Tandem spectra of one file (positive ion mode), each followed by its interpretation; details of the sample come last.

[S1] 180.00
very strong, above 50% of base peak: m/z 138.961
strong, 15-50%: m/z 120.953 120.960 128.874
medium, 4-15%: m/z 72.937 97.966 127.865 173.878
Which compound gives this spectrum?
Likely inorganic or metal-containing ion. This scan alone may not settle the call. Observed at 19.7 min.

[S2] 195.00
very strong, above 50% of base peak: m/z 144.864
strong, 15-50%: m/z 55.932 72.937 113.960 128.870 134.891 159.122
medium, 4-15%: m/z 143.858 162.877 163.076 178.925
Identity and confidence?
Likely inorganic or metal-containing ion. Observed at 19.7 min.

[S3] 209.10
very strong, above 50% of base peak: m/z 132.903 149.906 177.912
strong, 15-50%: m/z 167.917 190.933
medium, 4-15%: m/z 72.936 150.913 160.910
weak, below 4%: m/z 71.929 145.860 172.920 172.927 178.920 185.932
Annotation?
Likely inorganic or metal-containing ion. Observed at 19.7 min.

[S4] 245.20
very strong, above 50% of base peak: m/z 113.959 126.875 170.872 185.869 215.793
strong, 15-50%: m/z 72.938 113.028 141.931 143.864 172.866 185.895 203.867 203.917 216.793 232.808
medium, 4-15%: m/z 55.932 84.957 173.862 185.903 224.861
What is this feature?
Likely inorganic or metal-containing ion. This scan alone may not settle the call. Observed at 19.7 min.

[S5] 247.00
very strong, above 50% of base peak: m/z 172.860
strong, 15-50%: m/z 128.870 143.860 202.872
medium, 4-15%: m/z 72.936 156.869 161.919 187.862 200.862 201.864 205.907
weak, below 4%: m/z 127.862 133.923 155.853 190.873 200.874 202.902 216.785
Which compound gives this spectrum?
Likely inorganic or metal-containing ion. Observed at 19.7 min.

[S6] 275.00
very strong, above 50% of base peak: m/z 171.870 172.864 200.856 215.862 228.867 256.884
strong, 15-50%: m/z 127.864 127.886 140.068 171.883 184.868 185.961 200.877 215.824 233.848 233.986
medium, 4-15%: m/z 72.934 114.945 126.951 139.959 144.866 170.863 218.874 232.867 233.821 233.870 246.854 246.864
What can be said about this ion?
Likely inorganic or metal-containing ion. Observed at 19.7 min.

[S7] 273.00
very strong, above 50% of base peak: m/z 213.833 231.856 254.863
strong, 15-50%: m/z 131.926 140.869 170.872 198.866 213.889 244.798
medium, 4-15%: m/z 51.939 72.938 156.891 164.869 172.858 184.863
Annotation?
Likely inorganic or metal-containing ion. This scan alone may not settle the call. Observed at 19.7 min.

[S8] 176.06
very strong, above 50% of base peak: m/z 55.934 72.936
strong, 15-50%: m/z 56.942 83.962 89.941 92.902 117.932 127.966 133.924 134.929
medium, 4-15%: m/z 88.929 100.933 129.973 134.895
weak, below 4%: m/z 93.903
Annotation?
Likely inorganic or metal-containing ion. Observed at 19.7 min.

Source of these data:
Organism or sample type: Mus musculus
MS platform: ABI Sciex 5600 TripleTOF
Study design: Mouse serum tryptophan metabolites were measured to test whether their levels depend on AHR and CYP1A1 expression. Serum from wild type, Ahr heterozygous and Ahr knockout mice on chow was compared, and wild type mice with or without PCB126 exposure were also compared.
Material: serum
Genotype: Ahr knockout (Ahr-/-)
Treatment: none (chow diet)
This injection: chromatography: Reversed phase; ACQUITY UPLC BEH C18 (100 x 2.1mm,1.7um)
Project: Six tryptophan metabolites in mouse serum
